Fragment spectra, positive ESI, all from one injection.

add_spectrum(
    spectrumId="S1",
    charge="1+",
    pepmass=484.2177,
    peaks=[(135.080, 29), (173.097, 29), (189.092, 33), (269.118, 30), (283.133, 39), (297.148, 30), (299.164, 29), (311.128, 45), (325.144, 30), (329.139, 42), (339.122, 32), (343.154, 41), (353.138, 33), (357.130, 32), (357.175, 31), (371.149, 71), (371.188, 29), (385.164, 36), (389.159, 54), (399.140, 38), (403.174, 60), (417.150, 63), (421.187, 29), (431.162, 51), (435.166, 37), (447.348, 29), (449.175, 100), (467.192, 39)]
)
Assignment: C23H34NO10+; most likely C23H30O10 as [M+NH4]+. No structure assigned. Confidence 0.95. Eluted at 6.4 min.
Peak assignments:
m/z 135.080 C9H11O+
m/z 173.097 C12H13O+
m/z 189.092 C12H13O2+
m/z 299.164 C19H23O3+
m/z 325.144 C20H21O4+
m/z 339.122 C20H19O5+
m/z 343.154 C20H23O5+
m/z 353.138 C21H21O5+
m/z 371.149 C21H23O6+
m/z 421.187 C22H29O8+
m/z 435.166 C22H27O9+
m/z 467.192 C23H31O10+

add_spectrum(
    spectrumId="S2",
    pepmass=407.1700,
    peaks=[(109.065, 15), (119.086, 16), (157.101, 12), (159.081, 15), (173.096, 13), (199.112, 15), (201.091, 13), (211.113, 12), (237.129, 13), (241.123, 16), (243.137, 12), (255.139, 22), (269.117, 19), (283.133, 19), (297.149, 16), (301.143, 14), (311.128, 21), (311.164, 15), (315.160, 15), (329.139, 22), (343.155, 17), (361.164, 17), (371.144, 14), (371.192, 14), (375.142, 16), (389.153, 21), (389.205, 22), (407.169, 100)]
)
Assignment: Tentative composition C21H27O8+. Confidence 0.65. Eluted at 6.4 min.
Peak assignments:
m/z 109.065 C7H9O+
m/z 119.086 C9H11+
m/z 157.101 C12H13+
m/z 159.081 C11H11O+
m/z 173.096 C12H13O+
m/z 199.112 C14H15O+
m/z 201.091 C13H13O2+
m/z 241.123 C16H17O2+
m/z 255.139 C17H19O2+
m/z 269.117 C17H17O3+
m/z 283.133 C18H19O3+
m/z 297.149 C19H21O3+
m/z 301.143 C18H21O4+
m/z 311.128 C19H19O4+
m/z 311.164 C20H23O3+
m/z 315.160 C19H23O4+
m/z 329.139 C19H21O5+
m/z 343.155 C20H23O5+
m/z 407.169 C21H27O8+ precursor

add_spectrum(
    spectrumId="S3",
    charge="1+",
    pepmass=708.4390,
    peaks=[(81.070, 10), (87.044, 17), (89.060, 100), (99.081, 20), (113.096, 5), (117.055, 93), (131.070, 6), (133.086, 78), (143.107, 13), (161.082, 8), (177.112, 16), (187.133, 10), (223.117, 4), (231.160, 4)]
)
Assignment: Tentative composition C31H66NO16+. Confidence 0.77. Eluted at 6.4 min.
Peak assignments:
m/z 81.070 C6H9+
m/z 87.044 C4H7O2+
m/z 89.060 C4H9O2+
m/z 99.081 C6H11O+
m/z 113.096 C7H13O+
m/z 117.055 C5H9O3+
m/z 131.070 C6H11O3+
m/z 133.086 C6H13O3+
m/z 143.107 C8H15O2+
m/z 161.082 C7H13O4+
m/z 177.112 C8H17O4+
m/z 187.133 C10H19O3+
m/z 231.160 C12H23O4+

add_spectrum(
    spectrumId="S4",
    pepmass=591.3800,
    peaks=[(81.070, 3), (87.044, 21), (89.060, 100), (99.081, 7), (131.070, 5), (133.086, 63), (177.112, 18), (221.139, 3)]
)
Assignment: C26H56NO13+; most likely C26H52O13 as [M+NH4]+. No structure assigned. What was isolated is the M+1 isotope of that ion. Confidence 0.85. Eluted at 6.5 min.

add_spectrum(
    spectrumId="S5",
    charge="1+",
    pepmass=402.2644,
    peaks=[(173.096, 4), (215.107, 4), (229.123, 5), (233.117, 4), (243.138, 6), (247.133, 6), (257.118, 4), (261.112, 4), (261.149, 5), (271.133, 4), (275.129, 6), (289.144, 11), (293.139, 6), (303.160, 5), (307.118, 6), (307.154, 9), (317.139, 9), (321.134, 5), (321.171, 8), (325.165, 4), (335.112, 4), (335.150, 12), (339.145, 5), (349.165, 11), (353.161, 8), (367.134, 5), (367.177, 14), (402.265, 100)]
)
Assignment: Tentative composition C24H36NO4+. Another ion of the same compound would help confirm this. Eluted at 6.5 min.

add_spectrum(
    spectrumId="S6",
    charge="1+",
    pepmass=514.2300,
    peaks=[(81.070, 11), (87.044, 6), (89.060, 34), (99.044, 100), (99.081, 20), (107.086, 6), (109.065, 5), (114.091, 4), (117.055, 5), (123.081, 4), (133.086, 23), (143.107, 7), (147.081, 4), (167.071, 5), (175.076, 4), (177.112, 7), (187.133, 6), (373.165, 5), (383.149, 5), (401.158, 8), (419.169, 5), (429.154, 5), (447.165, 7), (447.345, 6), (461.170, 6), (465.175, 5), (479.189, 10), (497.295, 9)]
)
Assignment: C24H36NO11+; most likely C24H32O11 as [M+NH4]+. No structure assigned. Confidence 0.85. Eluted at 6.5 min.
Peak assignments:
m/z 81.070 C6H9+
m/z 87.044 C4H7O2+
m/z 89.060 C4H9O2+
m/z 99.044 C5H7O2+
m/z 99.081 C6H11O+
m/z 107.086 C8H11+
m/z 109.065 C7H9O+
m/z 117.055 C5H9O3+
m/z 123.081 C8H11O+
m/z 133.086 C6H13O3+
m/z 143.107 C8H15O2+
m/z 147.081 C10H11O+
m/z 167.071 C9H11O3+
m/z 175.076 C11H11O2+
m/z 177.112 C8H17O4+
m/z 187.133 C10H19O3+
m/z 373.165 C21H25O6+
m/z 383.149 C22H23O6+
m/z 447.165 C23H27O9+

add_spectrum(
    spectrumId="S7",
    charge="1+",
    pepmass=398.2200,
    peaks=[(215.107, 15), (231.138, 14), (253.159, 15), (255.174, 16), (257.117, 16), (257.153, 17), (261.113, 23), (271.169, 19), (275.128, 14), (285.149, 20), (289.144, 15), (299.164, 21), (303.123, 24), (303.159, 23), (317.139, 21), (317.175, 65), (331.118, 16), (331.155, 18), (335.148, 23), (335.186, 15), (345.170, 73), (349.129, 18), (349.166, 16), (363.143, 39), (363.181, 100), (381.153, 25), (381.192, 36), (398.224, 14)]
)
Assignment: No formula scored well. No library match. Eluted at 6.5 min.

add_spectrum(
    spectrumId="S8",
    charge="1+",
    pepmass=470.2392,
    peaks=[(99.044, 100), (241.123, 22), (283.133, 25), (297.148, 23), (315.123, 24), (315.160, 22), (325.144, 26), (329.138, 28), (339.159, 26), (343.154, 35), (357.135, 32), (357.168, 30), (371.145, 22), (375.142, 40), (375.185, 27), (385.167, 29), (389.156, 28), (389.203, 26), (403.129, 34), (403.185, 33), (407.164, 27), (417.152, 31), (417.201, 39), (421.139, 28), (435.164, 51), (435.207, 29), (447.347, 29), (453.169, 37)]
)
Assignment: The ion is C23H36NO9+. Eluted at 6.5 min.

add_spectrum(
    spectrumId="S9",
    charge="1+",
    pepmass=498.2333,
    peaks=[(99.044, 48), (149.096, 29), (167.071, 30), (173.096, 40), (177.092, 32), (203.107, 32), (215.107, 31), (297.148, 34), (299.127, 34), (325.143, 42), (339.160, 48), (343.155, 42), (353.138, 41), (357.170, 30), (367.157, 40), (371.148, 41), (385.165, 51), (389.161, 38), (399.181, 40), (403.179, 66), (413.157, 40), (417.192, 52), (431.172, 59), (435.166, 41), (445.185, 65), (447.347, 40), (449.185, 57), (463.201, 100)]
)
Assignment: C24H36NO10+; most likely C24H32O10 as [M+NH4]+. No structure assigned. Confidence 0.87. Eluted at 6.5 min.
Peak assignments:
m/z 99.044 C5H7O2+
m/z 149.096 C10H13O+
m/z 167.071 C9H11O3+
m/z 173.096 C12H13O+
m/z 177.092 C11H13O2+
m/z 203.107 C13H15O2+
m/z 215.107 C14H15O2+
m/z 339.160 C21H23O4+
m/z 353.138 C21H21O5+
m/z 357.170 C21H25O5+
m/z 371.148 C21H23O6+
m/z 385.165 C22H25O6+
m/z 399.181 C23H27O6+
m/z 417.192 C23H29O7+
m/z 435.166 C22H27O9+

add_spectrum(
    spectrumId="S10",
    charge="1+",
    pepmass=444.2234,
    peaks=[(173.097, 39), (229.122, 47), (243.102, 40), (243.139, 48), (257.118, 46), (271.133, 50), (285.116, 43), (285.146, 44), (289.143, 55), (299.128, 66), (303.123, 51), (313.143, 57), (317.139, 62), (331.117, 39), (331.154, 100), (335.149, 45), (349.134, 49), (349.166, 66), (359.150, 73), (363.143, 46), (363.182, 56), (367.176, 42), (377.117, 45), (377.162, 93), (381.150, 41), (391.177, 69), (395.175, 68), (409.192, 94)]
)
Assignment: C21H34NO9+; most likely C21H30O9 as [M+NH4]+. No structure assigned. Eluted at 6.6 min.

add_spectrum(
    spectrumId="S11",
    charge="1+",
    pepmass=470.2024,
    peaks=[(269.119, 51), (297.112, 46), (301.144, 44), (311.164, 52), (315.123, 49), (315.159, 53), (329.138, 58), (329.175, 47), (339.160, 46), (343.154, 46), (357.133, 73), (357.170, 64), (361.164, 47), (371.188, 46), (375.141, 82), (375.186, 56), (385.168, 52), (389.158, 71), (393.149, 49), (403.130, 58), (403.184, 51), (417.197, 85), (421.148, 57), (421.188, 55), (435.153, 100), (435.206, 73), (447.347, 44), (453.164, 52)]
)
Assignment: The ion is C22H32NO10+. Eluted at 6.6 min.

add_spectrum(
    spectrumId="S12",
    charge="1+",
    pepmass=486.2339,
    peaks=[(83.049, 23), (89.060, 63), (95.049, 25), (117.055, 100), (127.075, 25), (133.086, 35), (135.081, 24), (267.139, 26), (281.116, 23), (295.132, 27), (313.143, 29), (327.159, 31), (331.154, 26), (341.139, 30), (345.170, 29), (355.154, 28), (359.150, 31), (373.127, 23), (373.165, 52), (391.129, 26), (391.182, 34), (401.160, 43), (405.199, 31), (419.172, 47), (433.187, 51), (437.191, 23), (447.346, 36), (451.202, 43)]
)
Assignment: C23H36NO10+; most likely C23H32O10 as [M+NH4]+. No structure assigned. Confidence 0.85. Eluted at 6.6 min.
Peak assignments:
m/z 83.049 C5H7O+
m/z 89.060 C4H9O2+
m/z 95.049 C6H7O+
m/z 117.055 C5H9O3+
m/z 127.075 C7H11O2+
m/z 133.086 C6H13O3+
m/z 135.081 C9H11O+
m/z 267.139 C18H19O2+
m/z 327.159 C20H23O4+
m/z 341.139 C20H21O5+
m/z 345.170 C20H25O5+
m/z 355.154 C21H23O5+
m/z 359.150 C20H23O6+
m/z 373.165 C21H25O6+
m/z 401.160 C22H25O7+
m/z 433.187 C23H29O8+

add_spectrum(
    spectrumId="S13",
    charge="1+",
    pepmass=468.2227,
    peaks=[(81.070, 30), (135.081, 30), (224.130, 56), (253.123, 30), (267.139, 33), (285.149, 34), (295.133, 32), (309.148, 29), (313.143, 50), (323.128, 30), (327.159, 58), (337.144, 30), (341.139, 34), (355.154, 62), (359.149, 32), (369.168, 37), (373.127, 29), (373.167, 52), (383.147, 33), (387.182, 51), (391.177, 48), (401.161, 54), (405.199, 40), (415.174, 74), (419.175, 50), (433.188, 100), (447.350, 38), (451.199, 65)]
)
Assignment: The ion is C23H34NO9+. Confidence 0.99. Eluted at 6.6 min.
Peak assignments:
m/z 81.070 C6H9+
m/z 135.081 C9H11O+
m/z 253.123 C17H17O2+
m/z 285.149 C18H21O3+
m/z 309.148 C20H21O3+
m/z 323.128 C20H19O4+
m/z 327.159 C20H23O4+
m/z 337.144 C21H21O4+
m/z 341.139 C20H21O5+
m/z 355.154 C21H23O5+
m/z 359.149 C20H23O6+
m/z 391.177 C21H27O7+
m/z 401.161 C22H25O7+
m/z 405.199 C18H31NO9+•

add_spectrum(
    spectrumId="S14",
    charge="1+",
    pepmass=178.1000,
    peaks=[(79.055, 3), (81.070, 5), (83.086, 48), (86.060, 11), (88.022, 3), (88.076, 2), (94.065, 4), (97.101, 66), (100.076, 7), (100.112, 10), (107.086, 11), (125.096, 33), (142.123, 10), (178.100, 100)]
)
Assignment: [M+H]+ of C8H16ClNO; best candidate, uncertain: 8-chlorooctanamide, NC(=O)CCCCCCCCl. Class: Fatty Acyls. Confidence 0.64. Eluted at 6.6 min.
Peak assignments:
m/z 79.055 C6H7+
m/z 81.070 C6H9+
m/z 83.086 C6H11+
m/z 86.060 C4H8NO+
m/z 97.101 C7H13+
m/z 100.076 C5H10NO+
m/z 100.112 C6H14N+
m/z 142.123 C8H16NO+
m/z 178.100 C8H17ClNO+ precursor
Structure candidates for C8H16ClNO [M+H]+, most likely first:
8-chlorooctanamide, NC(=O)CCCCCCCCl, p=64%
not listed, p=36%

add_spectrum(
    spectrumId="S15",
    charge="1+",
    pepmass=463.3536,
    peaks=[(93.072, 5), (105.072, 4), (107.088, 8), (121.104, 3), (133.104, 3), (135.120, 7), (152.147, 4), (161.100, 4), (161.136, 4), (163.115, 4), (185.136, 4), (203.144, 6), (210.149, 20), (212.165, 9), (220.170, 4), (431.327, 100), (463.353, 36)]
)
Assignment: Losses from the precursor: CH4O to 431.327. Tentative formulas, best first: C27H47N2O4+ (43% of fragment height). Top candidate: [M+H]+ of C27H46N2O4. Under C27H47N2O4+: main product ions: 431.327 C26H43N2O3+, 220.170 C14H22NO+, 212.165 C12H22NO2+, 210.149 C12H20NO2+, 203.144 C14H19O+. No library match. Eluted at 6.6 min.

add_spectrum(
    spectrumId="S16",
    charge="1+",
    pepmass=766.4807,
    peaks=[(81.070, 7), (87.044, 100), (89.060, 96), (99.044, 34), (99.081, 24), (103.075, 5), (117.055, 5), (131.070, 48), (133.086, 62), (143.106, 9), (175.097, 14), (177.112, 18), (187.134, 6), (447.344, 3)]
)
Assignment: C34H72NO17+; most likely C34H68O17 as [M+NH4]+. No structure assigned. Confidence 0.90. Eluted at 6.6 min.
Peak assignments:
m/z 81.070 C6H9+
m/z 87.044 C4H7O2+
m/z 89.060 C4H9O2+
m/z 99.044 C5H7O2+
m/z 99.081 C6H11O+
m/z 103.075 C5H11O2+
m/z 117.055 C5H9O3+
m/z 131.070 C6H11O3+
m/z 133.086 C6H13O3+
m/z 143.106 C8H15O2+
m/z 175.097 C8H15O4+
m/z 177.112 C8H17O4+
m/z 187.134 C10H19O3+

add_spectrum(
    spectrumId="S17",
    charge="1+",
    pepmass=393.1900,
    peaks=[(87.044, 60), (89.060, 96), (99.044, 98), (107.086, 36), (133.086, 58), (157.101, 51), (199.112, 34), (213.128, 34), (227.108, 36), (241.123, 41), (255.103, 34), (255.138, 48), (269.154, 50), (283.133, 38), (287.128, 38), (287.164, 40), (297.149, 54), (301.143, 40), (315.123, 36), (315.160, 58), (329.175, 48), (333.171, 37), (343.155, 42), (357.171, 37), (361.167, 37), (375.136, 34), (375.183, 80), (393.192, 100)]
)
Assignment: C21H29O7+; most likely C21H28O7 as [M+H]+. No structure assigned. This scan alone may not settle the call. Confidence 0.71. Eluted at 6.6 min.
Peak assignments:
m/z 87.044 C4H7O2+
m/z 89.060 C4H9O2+
m/z 99.044 C5H7O2+
m/z 107.086 C8H11+
m/z 133.086 C6H13O3+
m/z 157.101 C12H13+
m/z 199.112 C14H15O+
m/z 213.128 C15H17O+
m/z 227.108 C15H15O2+
m/z 241.123 C16H17O2+
m/z 255.138 C17H19O2+
m/z 269.154 C18H21O2+
m/z 283.133 C18H19O3+
m/z 287.128 C17H19O4+
m/z 287.164 C18H23O3+
m/z 297.149 C19H21O3+
m/z 301.143 C18H21O4+
m/z 315.123 C18H19O5+
m/z 315.160 C19H23O4+
m/z 329.175 C20H25O4+
m/z 343.155 C20H23O5+
m/z 357.171 C21H25O5+
m/z 393.192 C21H29O7+ precursor

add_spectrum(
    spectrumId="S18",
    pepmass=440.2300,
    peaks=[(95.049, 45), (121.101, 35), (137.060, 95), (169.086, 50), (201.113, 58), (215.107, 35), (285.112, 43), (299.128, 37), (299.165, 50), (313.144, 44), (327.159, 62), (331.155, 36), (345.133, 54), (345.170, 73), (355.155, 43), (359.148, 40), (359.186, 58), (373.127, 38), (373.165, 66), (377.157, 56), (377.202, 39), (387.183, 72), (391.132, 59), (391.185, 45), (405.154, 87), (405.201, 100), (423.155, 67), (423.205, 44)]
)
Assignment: C22H34NO8+; most likely C22H30O8 as [M+NH4]+. No structure assigned. Confidence 0.95. Eluted at 6.7 min.
Peak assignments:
m/z 95.049 C6H7O+
m/z 121.101 C9H13+
m/z 137.060 C8H9O2+
m/z 169.086 C9H13O3+
m/z 201.113 C10H17O4+
m/z 215.107 C14H15O2+
m/z 299.165 C19H23O3+
m/z 313.144 C19H21O4+
m/z 327.159 C20H23O4+
m/z 331.155 C19H23O5+
m/z 345.133 C19H21O6+
m/z 345.170 C20H25O5+
m/z 355.155 C21H23O5+
m/z 359.186 C21H27O5+
m/z 373.165 C21H25O6+

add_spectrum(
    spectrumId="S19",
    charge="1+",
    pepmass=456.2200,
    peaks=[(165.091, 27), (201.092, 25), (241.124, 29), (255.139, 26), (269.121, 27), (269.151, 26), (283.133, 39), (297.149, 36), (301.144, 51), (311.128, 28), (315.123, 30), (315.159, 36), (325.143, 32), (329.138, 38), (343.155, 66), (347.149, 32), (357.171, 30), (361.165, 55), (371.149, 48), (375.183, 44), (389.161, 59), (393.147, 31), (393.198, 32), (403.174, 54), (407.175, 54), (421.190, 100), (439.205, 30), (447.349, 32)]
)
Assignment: By mass alone: 165.091 C10H13O2+. No formula scored well. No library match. Eluted at 6.7 min.

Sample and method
Source given for the study: environmental samples
MS platform: Q Exactive
Extract: solid-phase extraction (PPL)
Setting: coral reef, Moorea
Material: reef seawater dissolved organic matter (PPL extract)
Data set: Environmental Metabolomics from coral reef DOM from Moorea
